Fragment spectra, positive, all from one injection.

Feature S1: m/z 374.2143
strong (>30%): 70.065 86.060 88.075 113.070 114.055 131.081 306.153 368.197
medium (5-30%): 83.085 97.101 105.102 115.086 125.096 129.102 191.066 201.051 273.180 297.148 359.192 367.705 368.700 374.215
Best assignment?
Precursor loses C5H8 to 306.153. Low-mass fragments fit 131.081 C5H11N2O2+, 115.086 C5H11N2O+, 114.055 C5H8NO2+, 113.070 C5H9N2O+, 105.102 C4H13N2O+, 97.101 C7H13+, 88.075 C4H10NO+, 86.060 C4H8NO+, 83.085 C6H11+, 70.065 C4H8N+. No formula scored well. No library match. tR 2.6 min.

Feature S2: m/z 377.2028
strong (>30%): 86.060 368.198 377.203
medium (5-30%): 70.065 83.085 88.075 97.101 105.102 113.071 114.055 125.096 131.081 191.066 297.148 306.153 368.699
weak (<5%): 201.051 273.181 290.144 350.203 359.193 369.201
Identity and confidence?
Low-mass fragments fit 131.081 C5H11N2O2+, 114.055 C5H8NO2+, 113.071 C5H9N2O+, 105.102 C4H13N2O+, 97.101 C7H13+, 88.075 C4H10NO+, 86.060 C4H8NO+, 83.085 C6H11+, 70.065 C4H8N+. No formula scored well. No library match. tR 2.6 min.

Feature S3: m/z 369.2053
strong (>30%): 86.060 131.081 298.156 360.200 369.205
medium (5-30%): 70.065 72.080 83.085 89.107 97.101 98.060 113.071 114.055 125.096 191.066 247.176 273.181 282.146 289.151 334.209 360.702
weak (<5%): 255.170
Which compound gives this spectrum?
Low-mass fragments fit 131.081 C5H11N2O2+, 114.055 C5H8NO2+, 113.071 C5H9N2O+, 97.101 C7H13+, 89.107 C4H13N2+, 86.060 C4H8NO+, 83.085 C6H11+, 72.080 C4H10N+, 70.065 C4H8N+. No formula scored well. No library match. tR 2.6 min.

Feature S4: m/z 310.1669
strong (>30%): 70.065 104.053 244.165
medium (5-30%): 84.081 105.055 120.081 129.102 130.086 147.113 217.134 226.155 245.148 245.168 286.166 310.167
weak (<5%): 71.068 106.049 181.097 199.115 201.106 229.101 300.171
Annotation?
The ion is C16H24NO5+. Possibly formed in the source. tR 2.6 min.

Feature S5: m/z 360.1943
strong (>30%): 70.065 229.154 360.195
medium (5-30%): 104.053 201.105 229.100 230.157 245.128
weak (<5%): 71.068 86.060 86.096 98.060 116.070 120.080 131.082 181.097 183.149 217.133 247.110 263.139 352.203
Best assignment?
Likely formula C16H29N3O4S ([M+H]+, ion C16H30N3O4S+). tR 2.6 min.
Peaks: 70.065: C4H8N+; 98.060: C5H8NO+; 104.053: C4H10NS+; 181.097: C9H13N2O2+ (loss of C7H17NO2S); 201.105: C9H17N2OS+ (loss of C7H13NO3); 229.100: C10H17N2O2S+ (loss of C6H13NO2); 229.154: C11H21N2O3+ (loss of C5H9NOS); 245.128: C14H17N2O2+ (loss of C2H13NO2S); 263.139: C14H19N2O3+ (loss of C2H11NOS); 360.195: precursor
Structure candidates for C16H29N3O4S [M+H]+, most likely first: Met-Pro-Ile, CCC(C)C(NC(=O)C1CCCN1C(=O)C(N)CCSC)C(=O)O: 19%; Met-Pro-Leu, CSCCC(N)C(=O)N1CCCC1C(=O)NC(CC(C)C)C(=O)O: 8%; Met-Ile-Pro, CCC(C)C(NC(=O)C(N)CCSC)C(=O)N1CCCC1C(=O)O: 7%; Met-Leu-Pro, CSCCC(N)C(=O)NC(CC(C)C)C(=O)N1CCCC1C(=O)O: 3%; not listed: 63%

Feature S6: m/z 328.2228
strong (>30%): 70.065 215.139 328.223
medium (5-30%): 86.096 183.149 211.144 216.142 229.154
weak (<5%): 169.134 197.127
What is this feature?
Tentatively CCC(C)C(NC(=O)C1CCCN1C(=O)C(N)C(C)C)C(=O)O or a related isomer (C16H29N3O4, [M+H]+). tR 2.6 min.
Peaks: 70.065: C4H8N+; 86.096: C5H12N+; 215.139: C10H19N2O3+ (loss of C6H11NO); 229.154: C11H21N2O3+ (loss of C5H9NO); 328.223: precursor
Structure candidates for C16H29N3O4 [M+H]+, most likely first: Ile-Pro-Val, CCC(C)C(N)C(=O)N1CCCC1C(=O)NC(C(=O)O)C(C)C: 28%; Leu-Pro-Val, CC(C)CC(N)C(=O)N1CCCC1C(=O)NC(C(=O)O)C(C)C: 10%; CCC(C)C(NC(=O)C1CCCN1C(=O)C(N)C(C)C)C(=O)O: 3%; not listed: 59%

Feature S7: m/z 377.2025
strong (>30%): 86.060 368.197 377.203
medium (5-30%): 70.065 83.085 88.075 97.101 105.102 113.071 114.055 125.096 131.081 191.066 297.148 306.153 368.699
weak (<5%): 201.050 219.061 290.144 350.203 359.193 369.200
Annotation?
Low-mass fragments fit 131.081 C5H11N2O2+, 114.055 C5H8NO2+, 113.071 C5H9N2O+, 105.102 C4H13N2O+, 97.101 C7H13+, 88.075 C4H10NO+, 86.060 C4H8NO+, 83.085 C6H11+, 70.065 C4H8N+. No formula scored well. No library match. tR 2.6 min.

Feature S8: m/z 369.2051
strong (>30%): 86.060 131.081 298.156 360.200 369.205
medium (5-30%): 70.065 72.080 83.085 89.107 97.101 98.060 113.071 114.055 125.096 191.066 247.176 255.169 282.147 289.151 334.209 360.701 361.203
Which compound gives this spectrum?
Low-mass fragments fit 131.081 C5H11N2O2+, 114.055 C5H8NO2+, 113.071 C5H9N2O+, 97.101 C7H13+, 89.107 C4H13N2+, 86.060 C4H8NO+, 83.085 C6H11+, 72.080 C4H10N+, 70.065 C4H8N+. No formula scored well. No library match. tR 2.6 min.

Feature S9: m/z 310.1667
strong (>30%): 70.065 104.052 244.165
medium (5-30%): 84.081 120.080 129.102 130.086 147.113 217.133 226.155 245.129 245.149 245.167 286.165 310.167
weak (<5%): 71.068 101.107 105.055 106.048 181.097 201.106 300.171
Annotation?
The ion is C16H24NO5+. Possibly formed in the source. tR 2.6 min.

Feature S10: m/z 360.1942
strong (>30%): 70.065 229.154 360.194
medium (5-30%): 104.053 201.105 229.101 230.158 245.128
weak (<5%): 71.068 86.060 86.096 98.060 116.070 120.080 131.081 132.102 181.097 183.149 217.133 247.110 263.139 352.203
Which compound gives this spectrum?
Likely formula C16H29N3O4S ([M+H]+, ion C16H30N3O4S+). tR 2.6 min.
Peaks: 70.065: C4H8N+; 98.060: C5H8NO+; 104.053: C4H10NS+; 181.097: C9H13N2O2+ (loss of C7H17NO2S); 201.105: C9H17N2OS+ (loss of C7H13NO3); 229.101: C10H17N2O2S+ (loss of C6H13NO2); 229.154: C11H21N2O3+ (loss of C5H9NOS); 245.128: C14H17N2O2+ (loss of C2H13NO2S); 263.139: C14H19N2O3+ (loss of C2H11NOS); 360.194: precursor
Structure candidates for C16H29N3O4S [M+H]+, most likely first: Met-Pro-Ile, CCC(C)C(NC(=O)C1CCCN1C(=O)C(N)CCSC)C(=O)O: 19%; Met-Pro-Leu, CSCCC(N)C(=O)N1CCCC1C(=O)NC(CC(C)C)C(=O)O: 8%; Met-Ile-Pro, CCC(C)C(NC(=O)C(N)CCSC)C(=O)N1CCCC1C(=O)O: 7%; Met-Leu-Pro, CSCCC(N)C(=O)NC(CC(C)C)C(=O)N1CCCC1C(=O)O: 3%; not listed: 63%

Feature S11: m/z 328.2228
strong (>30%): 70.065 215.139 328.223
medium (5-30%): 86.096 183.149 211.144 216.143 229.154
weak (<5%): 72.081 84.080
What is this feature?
Tentatively CCC(C)C(NC(=O)C1CCCN1C(=O)C(N)C(C)C)C(=O)O or a related isomer (C16H29N3O4, [M+H]+). tR 2.6 min.
Peaks: 70.065: C4H8N+; 86.096: C5H12N+; 215.139: C10H19N2O3+ (loss of C6H11NO); 229.154: C11H21N2O3+ (loss of C5H9NO); 328.223: precursor
Structure candidates for C16H29N3O4 [M+H]+, most likely first: Ile-Pro-Val, CCC(C)C(N)C(=O)N1CCCC1C(=O)NC(C(=O)O)C(C)C: 28%; Leu-Pro-Val, CC(C)CC(N)C(=O)N1CCCC1C(=O)NC(C(=O)O)C(C)C: 10%; CCC(C)C(NC(=O)C1CCCN1C(=O)C(N)C(C)C)C(=O)O: 3%; not listed: 59%

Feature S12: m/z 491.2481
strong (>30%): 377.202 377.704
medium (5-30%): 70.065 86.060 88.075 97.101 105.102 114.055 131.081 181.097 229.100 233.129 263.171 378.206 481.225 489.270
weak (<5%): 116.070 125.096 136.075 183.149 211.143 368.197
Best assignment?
Best ion formula, uncertain: C22H36N4NaO7+. Another ion of the same compound would help confirm this. tR 2.6 min.
Peaks: 70.065: C4H8N+; 86.060: C4H8NO+; 88.075: C4H10NO+; 97.101: C7H13+; 105.102: C4H13N2O+; 114.055: C5H8NO2+; 116.070: C5H10NO2+; 125.096: C8H13O+; 131.081: C5H11N2O2+; 136.075: C8H10NO+; 181.097: C9H13N2O2+; 229.100: C18H13+; 263.171: C10H23N4O4+; 368.197: C21H26N3O3+ (loss of CH10NNaO4)

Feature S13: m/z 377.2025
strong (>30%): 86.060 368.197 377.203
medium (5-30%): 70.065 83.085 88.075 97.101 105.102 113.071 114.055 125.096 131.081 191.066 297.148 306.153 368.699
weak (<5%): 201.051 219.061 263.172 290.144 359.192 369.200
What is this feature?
Low-mass fragments fit 131.081 C5H11N2O2+, 114.055 C5H8NO2+, 113.071 C5H9N2O+, 105.102 C4H13N2O+, 97.101 C7H13+, 88.075 C4H10NO+, 86.060 C4H8NO+, 83.085 C6H11+, 70.065 C4H8N+. No formula scored well. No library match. tR 2.6 min.

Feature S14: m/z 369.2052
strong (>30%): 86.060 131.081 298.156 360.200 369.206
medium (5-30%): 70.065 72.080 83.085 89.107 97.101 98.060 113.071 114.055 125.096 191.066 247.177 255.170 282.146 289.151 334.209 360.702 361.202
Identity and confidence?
Low-mass fragments fit 131.081 C5H11N2O2+, 114.055 C5H8NO2+, 113.071 C5H9N2O+, 97.101 C7H13+, 89.107 C4H13N2+, 86.060 C4H8NO+, 83.085 C6H11+, 72.080 C4H10N+, 70.065 C4H8N+. No formula scored well. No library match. tR 2.6 min.

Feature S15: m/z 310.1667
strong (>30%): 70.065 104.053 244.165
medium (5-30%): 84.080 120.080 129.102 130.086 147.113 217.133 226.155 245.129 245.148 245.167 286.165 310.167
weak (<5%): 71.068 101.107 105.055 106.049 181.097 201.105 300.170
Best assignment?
Best ion formula, uncertain: C16H24NO5+. Possibly formed in the source. tR 2.6 min.

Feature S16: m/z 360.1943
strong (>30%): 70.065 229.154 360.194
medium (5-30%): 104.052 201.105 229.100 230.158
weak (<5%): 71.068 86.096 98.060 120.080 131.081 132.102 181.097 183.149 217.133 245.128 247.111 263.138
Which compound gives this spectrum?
Likely formula C16H29N3O4S ([M+H]+, ion C16H30N3O4S+). tR 2.6 min.
Peaks: 70.065: C4H8N+; 98.060: C5H8NO+; 104.052: C4H10NS+; 201.105: C9H17N2OS+ (loss of C7H13NO3); 229.100: C10H17N2O2S+ (loss of C6H13NO2); 229.154: C11H21N2O3+ (loss of C5H9NOS); 245.128: C14H17N2O2+ (loss of C2H13NO2S); 263.138: C14H19N2O3+ (loss of C2H11NOS); 360.194: precursor
Structure candidates for C16H29N3O4S [M+H]+, most likely first: Met-Pro-Ile, CCC(C)C(NC(=O)C1CCCN1C(=O)C(N)CCSC)C(=O)O: 19%; Met-Pro-Leu, CSCCC(N)C(=O)N1CCCC1C(=O)NC(CC(C)C)C(=O)O: 8%; Met-Ile-Pro, CCC(C)C(NC(=O)C(N)CCSC)C(=O)N1CCCC1C(=O)O: 7%; Met-Leu-Pro, CSCCC(N)C(=O)NC(CC(C)C)C(=O)N1CCCC1C(=O)O: 3%; not listed: 63%

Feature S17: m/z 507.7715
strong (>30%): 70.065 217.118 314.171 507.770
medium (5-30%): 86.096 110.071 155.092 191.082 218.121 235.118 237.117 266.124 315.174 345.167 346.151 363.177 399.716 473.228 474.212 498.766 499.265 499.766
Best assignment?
Low-mass fragments fit 155.092 C6H11N4O+, 110.071 C5H8N3+, 86.096 C5H12N+, 70.065 C4H8N+. No formula scored well. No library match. tR 2.6 min.

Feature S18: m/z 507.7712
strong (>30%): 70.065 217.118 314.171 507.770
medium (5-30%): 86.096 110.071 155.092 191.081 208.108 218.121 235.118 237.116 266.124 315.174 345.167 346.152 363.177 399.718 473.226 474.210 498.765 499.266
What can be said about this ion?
Low-mass fragments fit 155.092 C6H11N4O+, 86.096 C5H12N+, 70.065 C4H8N+. No formula scored well. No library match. tR 2.6 min.

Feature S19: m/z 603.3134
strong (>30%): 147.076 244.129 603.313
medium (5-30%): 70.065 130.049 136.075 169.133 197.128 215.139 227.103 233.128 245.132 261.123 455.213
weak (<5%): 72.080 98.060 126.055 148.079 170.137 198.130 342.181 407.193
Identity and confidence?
Likely CC(C)C(N)C(=O)N1CCCC1C(=O)NC(Cc1ccc(O)cc1)C(=O)N1CCCC1C(=O)NC(CCC(N)=O)C(=O)O or a close isomer (C29H42N6O8, [M+H]+). tR 2.6 min.
Peaks: 70.065: C4H8N+; 130.049: C5H8NO3+; 136.075: C8H10NO+; 147.076: C5H11N2O3+; 169.133: C9H17N2O+; 197.128: C10H17N2O2+; 215.139: C10H19N2O3+; 233.128: C13H17N2O2+; 244.129: C10H18N3O4+; 261.123: C14H17N2O3+; 407.193: C19H27N4O6+ (loss of C10H16N2O2); 455.213: C20H31N4O8+ (loss of C9H12N2); 603.313: precursor
Structure candidates for C29H42N6O8 [M+H]+, most likely first: CC(C)C(N)C(=O)N1CCCC1C(=O)NC(Cc1ccc(O)cc1)C(=O)N1CCCC1C(=O)NC(CCC(N)=O)C(=O)O: 79%; not listed: 21%

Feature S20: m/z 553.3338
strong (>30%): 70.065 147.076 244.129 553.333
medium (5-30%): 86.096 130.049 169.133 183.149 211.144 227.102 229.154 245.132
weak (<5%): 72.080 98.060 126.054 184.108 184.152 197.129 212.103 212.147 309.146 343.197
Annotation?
Tentatively CC(C)CC(N)C(=O)N1CCCC1C(=O)NC(C(=O)N1CCCC1C(=O)NC(CCC(N)=O)C(=O)O)C(C)C or a related isomer (C26H44N6O7, [M+H]+). tR 2.6 min.
Peaks: 70.065: C4H8N+; 72.080: C4H10N+; 86.096: C5H12N+; 130.049: C5H8NO3+; 147.076: C5H11N2O3+; 169.133: C9H17N2O+; 197.129: C10H17N2O2+; 212.103: C9H14N3O3+; 227.102: C10H15N2O4+; 229.154: C11H21N2O3+; 244.129: C10H18N3O4+; 343.197: C15H27N4O5+; 553.333: precursor
Structure candidates for C26H44N6O7 [M+H]+, most likely first: CC(C)CC(N)C(=O)N1CCCC1C(=O)NC(C(=O)N1CCCC1C(=O)NC(CCC(N)=O)C(=O)O)C(C)C: 53%; not listed: 47%

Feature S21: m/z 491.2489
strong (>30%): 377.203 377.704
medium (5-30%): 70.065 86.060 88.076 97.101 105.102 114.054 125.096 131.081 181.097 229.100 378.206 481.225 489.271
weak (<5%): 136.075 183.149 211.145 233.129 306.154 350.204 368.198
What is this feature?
Low-mass fragments fit 114.054 C5H8NO2+, 105.102 C4H13N2O+, 97.101 C7H13+, 88.076 C4H10NO+, 86.060 C4H8NO+, 70.065 C4H8N+. No formula scored well. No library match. tR 2.7 min.

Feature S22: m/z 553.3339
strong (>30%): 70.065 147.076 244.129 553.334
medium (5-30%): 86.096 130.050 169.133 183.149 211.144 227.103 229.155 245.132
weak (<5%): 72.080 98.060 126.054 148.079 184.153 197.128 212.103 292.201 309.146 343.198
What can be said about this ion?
Tentatively CC(C)CC(N)C(=O)N1CCCC1C(=O)NC(C(=O)N1CCCC1C(=O)NC(CCC(N)=O)C(=O)O)C(C)C or a related isomer (C26H44N6O7, [M+H]+). tR 2.7 min.
Peaks: 70.065: C4H8N+; 72.080: C4H10N+; 86.096: C5H12N+; 130.050: C5H8NO3+; 147.076: C5H11N2O3+; 169.133: C9H17N2O+; 212.103: C9H14N3O3+; 229.155: C11H21N2O3+; 244.129: C10H18N3O4+; 553.334: precursor
Structure candidates for C26H44N6O7 [M+H]+, most likely first: CC(C)CC(N)C(=O)N1CCCC1C(=O)NC(C(=O)N1CCCC1C(=O)NC(CCC(N)=O)C(=O)O)C(C)C: 54%; not listed: 46%

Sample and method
Sample origin: Burkholderia
Mass spectrometer: impact
Preparation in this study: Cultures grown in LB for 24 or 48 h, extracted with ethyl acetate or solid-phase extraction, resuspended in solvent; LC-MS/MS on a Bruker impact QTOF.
Medium: LB
Time: 48 h
Extract: solid-phase extraction
Strain: Burkholderia multivorans CF-2
Data set: Burkholderia trimethoprim LB
Repository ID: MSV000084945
